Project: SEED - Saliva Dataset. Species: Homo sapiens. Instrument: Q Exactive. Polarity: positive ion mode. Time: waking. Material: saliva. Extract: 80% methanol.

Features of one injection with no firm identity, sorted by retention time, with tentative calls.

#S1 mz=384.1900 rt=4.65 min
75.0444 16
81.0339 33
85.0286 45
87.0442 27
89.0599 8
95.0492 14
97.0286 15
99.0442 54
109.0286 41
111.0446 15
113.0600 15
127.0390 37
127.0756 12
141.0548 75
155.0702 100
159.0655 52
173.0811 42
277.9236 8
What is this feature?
Fragments with one fitting formula: 173.0811 C8H13O4+, 159.0655 C7H11O4+, 155.0702 C8H11O3+, 141.0548 C7H9O3+, 127.0756 C7H11O2+, 127.0390 C6H7O3+, 113.0600 C6H9O2+, 111.0446 C6H7O2+, 109.0286 C6H5O2+, 99.0442 C5H7O2+, 97.0286 C5H5O2+, 95.0492 C6H7O+, 89.0599 C4H9O2+, 87.0442 C4H7O2+, 85.0286 C4H5O2+, 81.0339 C5H5O+, 75.0444 C3H7O2+.

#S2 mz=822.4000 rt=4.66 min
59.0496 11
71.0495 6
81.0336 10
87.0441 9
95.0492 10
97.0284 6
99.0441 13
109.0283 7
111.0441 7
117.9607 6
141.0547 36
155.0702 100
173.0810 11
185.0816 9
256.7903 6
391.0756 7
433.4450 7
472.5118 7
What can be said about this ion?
Fragments with one fitting formula: 173.0810 C8H13O4+, 155.0702 C8H11O3+, 141.0547 C7H9O3+, 111.0441 C6H7O2+, 109.0283 C6H5O2+, 99.0441 C5H7O2+, 97.0284 C5H5O2+, 95.0492 C6H7O+, 87.0441 C4H7O2+, 81.0336 C5H5O+, 71.0495 C4H7O+, 59.0496 C3H7O+.

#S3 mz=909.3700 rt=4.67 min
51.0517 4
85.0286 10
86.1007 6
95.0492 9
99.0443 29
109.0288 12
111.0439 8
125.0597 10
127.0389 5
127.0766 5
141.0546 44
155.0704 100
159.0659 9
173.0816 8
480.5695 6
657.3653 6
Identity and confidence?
Fragments with one fitting formula: 155.0704 C8H11O3+, 141.0546 C7H9O3+, 125.0597 C7H9O2+, 111.0439 C6H7O2+, 109.0288 C6H5O2+, 99.0443 C5H7O2+, 95.0492 C6H7O+, 85.0286 C4H5O2+.

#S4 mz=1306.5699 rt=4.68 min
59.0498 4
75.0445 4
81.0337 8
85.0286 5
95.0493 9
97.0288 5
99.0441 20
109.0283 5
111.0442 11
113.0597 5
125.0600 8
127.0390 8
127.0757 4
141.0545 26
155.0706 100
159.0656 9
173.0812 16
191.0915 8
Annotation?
Fragments with one fitting formula: 173.0812 C8H13O4+, 159.0656 C7H11O4+, 155.0706 C8H11O3+, 141.0545 C7H9O3+, 127.0390 C6H7O3+, 125.0600 C7H9O2+, 113.0597 C6H9O2+, 111.0442 C6H7O2+, 109.0283 C6H5O2+, 99.0441 C5H7O2+, 95.0493 C6H7O+, 81.0337 C5H5O+.

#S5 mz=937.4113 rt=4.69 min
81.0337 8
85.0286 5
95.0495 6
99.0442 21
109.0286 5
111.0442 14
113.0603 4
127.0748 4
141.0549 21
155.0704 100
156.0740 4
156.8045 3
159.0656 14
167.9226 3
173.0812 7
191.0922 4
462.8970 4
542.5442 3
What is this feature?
Fragments with one fitting formula: 173.0812 C8H13O4+, 159.0656 C7H11O4+, 155.0704 C8H11O3+, 141.0549 C7H9O3+, 111.0442 C6H7O2+, 109.0286 C6H5O2+, 99.0442 C5H7O2+, 95.0495 C6H7O+, 81.0337 C5H5O+.

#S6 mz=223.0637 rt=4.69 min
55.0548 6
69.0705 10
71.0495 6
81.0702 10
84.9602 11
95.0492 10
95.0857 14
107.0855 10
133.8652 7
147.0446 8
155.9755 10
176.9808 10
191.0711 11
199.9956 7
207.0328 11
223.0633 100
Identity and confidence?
Reads as inorganic or metal-containing ion. A better scan would help confirm this. Estimated probability 0.78.

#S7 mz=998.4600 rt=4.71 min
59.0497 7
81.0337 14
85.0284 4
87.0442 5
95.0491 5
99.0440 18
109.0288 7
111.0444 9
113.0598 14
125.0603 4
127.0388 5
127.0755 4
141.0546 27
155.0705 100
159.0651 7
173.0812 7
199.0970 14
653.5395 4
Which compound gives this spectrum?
Fragments with one fitting formula: 173.0812 C8H13O4+, 155.0705 C8H11O3+, 141.0546 C7H9O3+, 127.0388 C6H7O3+, 113.0598 C6H9O2+, 111.0444 C6H7O2+, 109.0288 C6H5O2+, 99.0440 C5H7O2+, 95.0491 C6H7O+, 81.0337 C5H5O+, 59.0497 C3H7O+.

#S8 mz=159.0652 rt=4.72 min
53.0391 17 C4H5+
57.0341 26 C3H5O+
61.0290 20 C2H5O2+ loss of C5H6O2
69.0339 96 C4H5O+ loss of C3H6O3
71.0495 37 C4H7O+ loss of C3H4O3
75.0443 24 C3H7O2+ loss of C4H4O2
81.0337 77 C5H5O+ loss of C2H6O3
83.0494 20 C5H7O+ loss of C2H4O3
85.0286 56 C4H5O2+ loss of C3H6O2
97.0285 45 C5H5O2+ loss of C2H6O2
99.0442 100 C5H7O2+ loss of C2H4O2
102.0915 92
109.0285 27 C6H5O2+ loss of CH6O2
113.0600 27 C6H9O2+ loss of CH2O2
117.9595 35
127.0392 53 C6H7O3+ loss of CH4O
131.0860 28
159.0656 52 C7H11O4+ (precursor)
Annotation?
Ion C7H11O4+, likely [M+H]+ of C7H10O4; structure open. Estimated probability 0.75.
